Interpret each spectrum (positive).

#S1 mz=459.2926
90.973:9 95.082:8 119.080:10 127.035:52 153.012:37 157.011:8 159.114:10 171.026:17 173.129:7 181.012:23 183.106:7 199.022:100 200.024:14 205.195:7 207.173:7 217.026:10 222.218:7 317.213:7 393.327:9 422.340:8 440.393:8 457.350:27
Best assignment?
Ion formula probably C24H43O8+. A better scan would help confirm this. Much of the strong signal is not assigned to this ion. Observed at 8.5 min.

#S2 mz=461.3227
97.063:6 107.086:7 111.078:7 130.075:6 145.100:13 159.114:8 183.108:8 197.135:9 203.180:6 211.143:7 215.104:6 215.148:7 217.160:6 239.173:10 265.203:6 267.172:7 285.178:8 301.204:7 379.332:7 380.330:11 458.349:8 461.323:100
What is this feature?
Ion formula probably C28H45O5+. A better scan would help confirm this. Observed at 8.3 min.

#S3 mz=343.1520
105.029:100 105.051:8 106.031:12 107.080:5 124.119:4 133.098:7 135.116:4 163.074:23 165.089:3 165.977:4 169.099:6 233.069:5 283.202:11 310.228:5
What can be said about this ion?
The ion is C20H23O5+. Much of the strong signal is not assigned to this ion. Observed at 8.5 min.

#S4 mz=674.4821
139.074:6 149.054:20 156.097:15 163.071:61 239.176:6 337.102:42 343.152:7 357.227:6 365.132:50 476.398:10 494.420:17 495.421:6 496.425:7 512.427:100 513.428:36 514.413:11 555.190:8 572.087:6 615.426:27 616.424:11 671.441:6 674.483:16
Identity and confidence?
Likely the lipid HexCer 30:2;O4 (C36H67NO10, [M+H]+). Observed at 8.4 min.

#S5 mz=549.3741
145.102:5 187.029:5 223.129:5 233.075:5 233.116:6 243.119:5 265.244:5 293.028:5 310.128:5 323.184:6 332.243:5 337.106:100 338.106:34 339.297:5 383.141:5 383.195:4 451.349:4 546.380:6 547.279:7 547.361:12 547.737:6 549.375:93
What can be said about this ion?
Ion formula probably C30H54NaO7+. This ion alone may not settle the call. Much of the strong signal is not assigned to this ion. Observed at 8.3 min.

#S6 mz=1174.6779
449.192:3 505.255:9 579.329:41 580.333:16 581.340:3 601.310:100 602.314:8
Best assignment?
Ion formula probably C56H106NO20P2+. This ion alone may not settle the call. Much of the strong signal is not assigned to this ion. Observed at 8.5 min.

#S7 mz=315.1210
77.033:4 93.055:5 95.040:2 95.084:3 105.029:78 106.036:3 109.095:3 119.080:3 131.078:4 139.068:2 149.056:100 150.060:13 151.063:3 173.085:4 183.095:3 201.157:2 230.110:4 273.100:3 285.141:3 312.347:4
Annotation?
The ion is C18H19O5+. A better scan would help confirm this. Much of the strong signal is not assigned to this ion. Observed at 8.4 min.

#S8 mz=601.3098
177.026:5 179.064:11 259.034:29[C8H13NaO6P+] 261.107:3 315.095:44[C12H21NaO6P+] 316.096:10 333.100:4 365.134:13 369.104:2 427.183:4[C19H33NaO7P+] 443.183:3 445.183:3 471.171:11 472.171:2 499.238:20 501.249:5 527.235:13[C24H41NaO9P+ loss of C4H10O] 528.240:6 545.249:21[C24H43NaO10P+ loss of C4H8] 546.250:6 599.410:3 601.310:100[C28H51NaO10P+ (precursor)]
Annotation?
C28H51NaO10P+; most likely C28H51O10P as [M+Na]+. No structure assigned. This ion alone may not settle the call. Observed at 8.5 min.

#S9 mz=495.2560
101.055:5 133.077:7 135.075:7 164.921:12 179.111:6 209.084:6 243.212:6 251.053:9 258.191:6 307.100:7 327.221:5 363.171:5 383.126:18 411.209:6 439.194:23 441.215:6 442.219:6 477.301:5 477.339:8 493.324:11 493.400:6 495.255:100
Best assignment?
Ion formula probably C24H40NaO9+. This ion alone may not settle the call. Observed at 8.3 min.

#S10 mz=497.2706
105.063:7 119.082:8 133.085:16[C6H13O3+] 141.124:9 207.137:7[C13H19O2+] 210.109:10 257.209:9 261.118:12 329.092:19 337.236:9 341.246:8[C23H33O2+] 353.260:7 385.070:7 385.144:48[C16H26NaO9+] 386.152:18 405.172:7 415.358:7 441.210:67[C20H34NaO9+ loss of C4H8] 442.217:15 479.358:14 495.256:11 497.272:100[C24H42NaO9+ (precursor)]
What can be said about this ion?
Ion formula probably C24H42NaO9+. This ion alone may not settle the call. Observed at 8.5 min.

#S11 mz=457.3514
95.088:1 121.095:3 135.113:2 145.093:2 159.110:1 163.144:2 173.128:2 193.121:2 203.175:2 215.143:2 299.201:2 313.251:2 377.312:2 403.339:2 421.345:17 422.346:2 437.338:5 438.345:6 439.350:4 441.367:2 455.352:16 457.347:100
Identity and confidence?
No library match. No formula scored well. Low-mass fragments fit 163.144 C7H19N2O2+, 135.113 C5H15N2O2+. Observed at 8.4 min.

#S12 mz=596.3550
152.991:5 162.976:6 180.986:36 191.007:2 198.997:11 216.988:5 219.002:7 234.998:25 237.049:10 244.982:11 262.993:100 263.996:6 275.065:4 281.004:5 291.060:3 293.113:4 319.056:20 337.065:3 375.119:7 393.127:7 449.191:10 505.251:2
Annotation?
Ion formula probably C28H55NO10P+. This ion alone may not settle the call. Observed at 8.5 min.

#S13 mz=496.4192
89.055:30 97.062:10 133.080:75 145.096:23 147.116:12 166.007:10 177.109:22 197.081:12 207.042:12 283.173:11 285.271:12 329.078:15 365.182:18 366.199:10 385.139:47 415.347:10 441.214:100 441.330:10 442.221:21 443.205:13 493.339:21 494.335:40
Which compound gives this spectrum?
Ion formula probably C26H58NO7+. The call may need more than this one scan. Much of the strong signal is not assigned to this ion. Observed at 8.4 min.

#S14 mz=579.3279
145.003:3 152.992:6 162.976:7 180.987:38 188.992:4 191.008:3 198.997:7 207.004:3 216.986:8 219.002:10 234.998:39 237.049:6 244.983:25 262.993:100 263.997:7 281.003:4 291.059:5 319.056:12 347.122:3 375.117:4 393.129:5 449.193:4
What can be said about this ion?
The ion is C28H52O10P+. This ion alone may not settle the call. Observed at 8.5 min.

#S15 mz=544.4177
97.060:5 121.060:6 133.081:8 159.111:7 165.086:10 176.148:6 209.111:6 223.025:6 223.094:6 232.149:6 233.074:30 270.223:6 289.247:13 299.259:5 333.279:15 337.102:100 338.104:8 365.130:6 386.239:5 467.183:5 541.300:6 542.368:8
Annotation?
Ion formula probably C30H58NO7+. A better scan would help confirm this. Much of the strong signal is not assigned to this ion. Observed at 8.3 min.

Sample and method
Organism: Homo sapiens
MS platform: maXis
Study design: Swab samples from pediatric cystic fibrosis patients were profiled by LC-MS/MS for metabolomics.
Method: maXis LC-MS/MS
Clinical group: pediatric cystic fibrosis
Dataset: Pediatric CF samples
